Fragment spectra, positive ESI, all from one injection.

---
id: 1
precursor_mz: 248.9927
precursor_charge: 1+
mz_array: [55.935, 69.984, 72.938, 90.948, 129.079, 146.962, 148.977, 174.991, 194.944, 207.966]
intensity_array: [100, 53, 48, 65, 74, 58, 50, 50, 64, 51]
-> Likely inorganic or metal-containing ion. (p = 0.80). It comes off at 0.5 min.

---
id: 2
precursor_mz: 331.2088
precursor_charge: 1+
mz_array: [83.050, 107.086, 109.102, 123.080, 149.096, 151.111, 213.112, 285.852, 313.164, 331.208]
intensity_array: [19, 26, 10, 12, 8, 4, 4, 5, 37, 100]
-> Small ions: 149.096 C10H13O+, 109.102 C8H13+, 107.086 C8H11+, 83.050 C5H7O+. No formula scored well. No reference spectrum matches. It comes off at 4.1 min.

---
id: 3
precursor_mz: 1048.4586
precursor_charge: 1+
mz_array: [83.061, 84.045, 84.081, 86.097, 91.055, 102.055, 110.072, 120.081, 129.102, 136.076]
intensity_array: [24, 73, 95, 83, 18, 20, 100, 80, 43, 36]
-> Small ions: 136.076 C8H10NO+, 120.081 C8H10N+, 110.072 C5H8N3+, 102.055 C4H8NO2+, 91.055 C7H7+, 86.097 C5H12N+, 84.081 C5H10N+, 84.045 C4H6NO+, 83.061 C4H7N2+. No formula scored well. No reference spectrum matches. It comes off at 4.5 min.

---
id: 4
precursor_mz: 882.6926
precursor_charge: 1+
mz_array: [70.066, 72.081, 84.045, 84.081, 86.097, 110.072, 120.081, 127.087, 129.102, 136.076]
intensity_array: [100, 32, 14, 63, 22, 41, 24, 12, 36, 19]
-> Small ions: 127.087 C6H11N2O+, 120.081 C8H10N+, 110.072 C5H8N3+, 86.097 C5H12N+, 84.081 C5H10N+, 84.045 C4H6NO+, 72.081 C4H10N+, 70.066 C4H8N+. No formula scored well. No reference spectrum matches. It comes off at 4.6 min.

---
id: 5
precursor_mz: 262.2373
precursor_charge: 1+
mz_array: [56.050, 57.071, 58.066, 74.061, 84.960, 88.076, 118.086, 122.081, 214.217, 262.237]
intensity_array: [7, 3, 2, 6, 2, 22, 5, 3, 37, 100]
annotation: ["C3H6N+", "C4H9+", "C3H8N+", "C3H8NO+", null, "C4H10NO+", "C5H12NO2+", "C4H12NO3+", "C13H28NO+ (loss of CH4O2)", "C14H32NO3+ precursor"]
-> Tentatively N,N-bis(2-hydroxyethyl)decan-1-amine oxide, CCCCCCCCCC[N+]([O-])(CCO)CCO or a related isomer (C14H31NO3, [M+H]+). (p = 0.63). It comes off at 4.7 min.
Ranked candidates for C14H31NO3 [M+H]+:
N,N-bis(2-hydroxyethyl)decan-1-amine oxide, CCCCCCCCCC[N+]([O-])(CCO)CCO, p=0.63
other, p=0.37

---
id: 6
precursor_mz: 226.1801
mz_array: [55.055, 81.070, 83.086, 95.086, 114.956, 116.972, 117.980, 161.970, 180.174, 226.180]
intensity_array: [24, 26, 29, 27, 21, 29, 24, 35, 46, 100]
annotation: ["C4H7+", "C6H9+", "C6H11+", "C7H11+", null, null, null, null, "C12H22N+ (loss of CH2O2)", "C13H24NO2+ precursor"]
-> Best ion formula, uncertain: C13H24NO2+. (p = 0.81). It comes off at 4.9 min.
Ranked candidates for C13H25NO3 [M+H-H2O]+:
13-amino-13-oxotridecanoic acid, NC(=O)CCCCCCCCCCCC(=O)O (in silico), p=0.11
other, p=0.89

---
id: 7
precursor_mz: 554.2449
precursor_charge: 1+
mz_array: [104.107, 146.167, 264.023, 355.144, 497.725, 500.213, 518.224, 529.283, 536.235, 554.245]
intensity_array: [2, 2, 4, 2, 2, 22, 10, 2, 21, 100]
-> Losses from the precursor: H2O to 536.235, 2 H2O to 518.224, 3 H2O to 500.213. Small ions: 104.107 C5H14NO+. Ranked ion formulas (unconfirmed): C28H41KN3O4S+ 0.12. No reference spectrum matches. It comes off at 5.0 min.

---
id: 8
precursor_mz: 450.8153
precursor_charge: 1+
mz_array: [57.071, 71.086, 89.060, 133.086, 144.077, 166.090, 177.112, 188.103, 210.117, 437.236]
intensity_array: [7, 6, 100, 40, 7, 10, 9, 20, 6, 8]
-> Small ions: 144.077 C5H10N3O2+, 133.086 C6H13O3+, 89.060 C4H9O2+, 71.086 C5H11+, 57.071 C4H9+. No formula scored well. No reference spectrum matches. It comes off at 7.6 min.

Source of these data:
Instrument: Q Exactive
Preparation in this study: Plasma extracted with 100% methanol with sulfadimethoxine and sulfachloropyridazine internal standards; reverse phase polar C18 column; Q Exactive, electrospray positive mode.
Run type: pooled QC
Method: polar C18, positive mode, Q Exactive
Data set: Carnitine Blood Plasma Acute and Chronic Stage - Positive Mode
